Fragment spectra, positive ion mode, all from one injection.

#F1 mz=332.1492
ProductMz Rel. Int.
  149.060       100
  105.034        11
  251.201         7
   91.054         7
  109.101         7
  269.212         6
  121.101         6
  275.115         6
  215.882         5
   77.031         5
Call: Likely Diethylene glycol dibenzoate, O=C(OCCOCCOC(=O)c1ccccc1)c1ccccc1 (C18H18O5, [M+NH4]+). Class: Benzene and substituted derivatives. (p = 0.88). It comes off at 5.0 min.
Candidates for C18H18O5 [M+NH4]+, with the chance of each: Diethylene glycol dibenzoate, O=C(OCCOCCOC(=O)c1ccccc1)c1ccccc1, p=0.88; other, p=0.12
Assigned peaks: 91.054 C7H7+; 105.034 C7H5O+ benzoyl; 109.101 C8H13+; 121.101 C9H13+; 149.060 C9H9O2+ (*CCOC(=O)c1ccccc1)

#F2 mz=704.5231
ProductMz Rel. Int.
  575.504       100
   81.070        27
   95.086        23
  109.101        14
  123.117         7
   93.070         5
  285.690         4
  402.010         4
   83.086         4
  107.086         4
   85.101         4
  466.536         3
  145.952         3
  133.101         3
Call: [M+NH4]+ of C38H71O8P; a weak lead is CCCCCC=CCC=CCCCCCCCC(=O)OC(COC(=O)CCCCCCCCCCCCCCC)COP(=O)(O)OC or something close to it. Class: Glycerophospholipids. (p = 0.54). It comes off at 5.2 min.
Candidates for C38H71O8P [M+NH4]+, with the chance of each: CCCCCC=CCC=CCCCCCCCC(=O)OC(COC(=O)CCCCCCCCCCCCCCC)COP(=O)(O)OC, p=0.54; CCCCCC=CCC=CCCCCCCCC(=O)OCC(COP(=O)(O)OC)OC(=O)CCCCCCCCCCCCCCC (in silico), p=0.04; CCCCCC=CCCCCCCCC(=O)OCC(COP(=O)(O)OC)OC(=O)CCCCCCCC=CCCCCCCCCC, p=0.03; other, p=0.39
Assigned peaks: 81.070 C6H9+; 93.070 C7H9+; 95.086 C7H11+; 109.101 C8H13+; 123.117 C9H15+; 575.504 C37H67O4+

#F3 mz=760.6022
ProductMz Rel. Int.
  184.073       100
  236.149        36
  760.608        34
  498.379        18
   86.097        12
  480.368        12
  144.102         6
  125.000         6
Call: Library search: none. No confident formula. By mass alone: 144.102 C7H14NO2+, 86.097 C5H12N+. It comes off at 5.5 min.

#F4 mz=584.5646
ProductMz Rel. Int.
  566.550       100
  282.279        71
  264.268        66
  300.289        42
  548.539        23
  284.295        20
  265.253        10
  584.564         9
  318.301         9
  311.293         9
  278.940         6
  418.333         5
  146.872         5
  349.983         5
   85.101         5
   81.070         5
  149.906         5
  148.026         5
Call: Likely the lipid Cer 36:0;O3 (C36H73NO4, [M+H]+). (p = 0.75). It comes off at 6.2 min.
Assigned peaks: 81.070 C6H9+; 85.101 C6H13+; 264.268 C18H34N+; 265.253 C18H33O+; 282.279 C18H36NO+; 284.295 C18H38NO+; 300.289 C18H38NO2+; 318.301 C18H40NO3+; 548.539 C36H70NO2+; 566.550 C36H72NO3+; 584.564 C36H74NO4+ (precursor)

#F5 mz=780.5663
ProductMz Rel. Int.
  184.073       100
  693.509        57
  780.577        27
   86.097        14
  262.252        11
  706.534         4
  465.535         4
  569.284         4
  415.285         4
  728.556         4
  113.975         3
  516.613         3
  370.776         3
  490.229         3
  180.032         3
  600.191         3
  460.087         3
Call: Likely the lipid SM 38:7;O3 (C43H75N2O7P, [M+NH4]+). (p = 0.74). It comes off at 6.4 min.
Assigned peaks: 86.097 C5H12N+; 184.073 C5H15NO4P+; 262.252 C18H32N+

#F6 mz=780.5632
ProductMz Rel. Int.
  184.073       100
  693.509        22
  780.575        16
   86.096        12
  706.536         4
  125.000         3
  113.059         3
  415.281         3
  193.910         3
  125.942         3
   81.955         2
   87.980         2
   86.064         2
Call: Likely the lipid SM 38:7;O3 (C43H75N2O7P, [M+NH4]+). (p = 0.76). It comes off at 6.8 min.
Assigned peaks: 86.096 C5H12N+; 184.073 C5H15NO4P+

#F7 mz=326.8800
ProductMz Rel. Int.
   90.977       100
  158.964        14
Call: Likely inorganic or metal-containing ion. (p = 0.65). It comes off at 6.9 min.

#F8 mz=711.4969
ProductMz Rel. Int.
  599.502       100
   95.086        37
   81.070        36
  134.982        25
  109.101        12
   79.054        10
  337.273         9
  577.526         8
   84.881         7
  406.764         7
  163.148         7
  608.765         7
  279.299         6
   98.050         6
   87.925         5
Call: [M+H]+ of C40H71O8P; a weak lead is CCCCCC=CCC=CCCCCCCCC(=O)OCC(COP(=O)(O)OC)OC(=O)CCCCCCCC=CCC=CCCCCC or something close to it. A better scan would help confirm this. (p = 0.53). It comes off at 7.5 min.
Candidates for C40H71O8P [M+H]+, with the chance of each: CCCCCC=CCC=CCCCCCCCC(=O)OCC(COP(=O)(O)OC)OC(=O)CCCCCCCC=CCC=CCCCCC, p=0.53; other, p=0.47
Assigned peaks: 79.054 C6H7+; 81.070 C6H9+; 95.086 C7H11+; 109.101 C8H13+; 163.148 C12H19+; 337.273 C21H37O3+; 599.502 C39H67O4+

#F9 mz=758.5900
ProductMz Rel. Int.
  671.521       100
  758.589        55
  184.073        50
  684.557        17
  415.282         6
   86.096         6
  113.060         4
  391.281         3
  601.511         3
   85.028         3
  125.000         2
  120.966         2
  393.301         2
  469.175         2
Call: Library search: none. Formula candidates: C44H81NNaO7+ 0.16. By mass alone: 86.096 C5H12N+. It comes off at 7.7 min.

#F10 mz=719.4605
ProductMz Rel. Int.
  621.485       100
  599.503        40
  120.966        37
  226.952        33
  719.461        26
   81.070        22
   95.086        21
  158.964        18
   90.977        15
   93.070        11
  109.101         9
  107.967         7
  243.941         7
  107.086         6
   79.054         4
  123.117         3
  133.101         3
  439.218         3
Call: Best ion formula, uncertain: C39H69NaO8P+. (p = 0.67). It comes off at 7.7 min.
Assigned peaks: 81.070 C6H9+; 93.070 C7H9+; 95.086 C7H11+; 107.086 C8H11+; 109.101 C8H13+; 599.503 C37H68NaO4+; 621.485 C39H66NaO4+; 719.461 C39H69NaO8P+ (precursor)

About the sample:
Acquired on: Q-Exactive
Run type: blank
Data set: Corn Time Laps II
Repository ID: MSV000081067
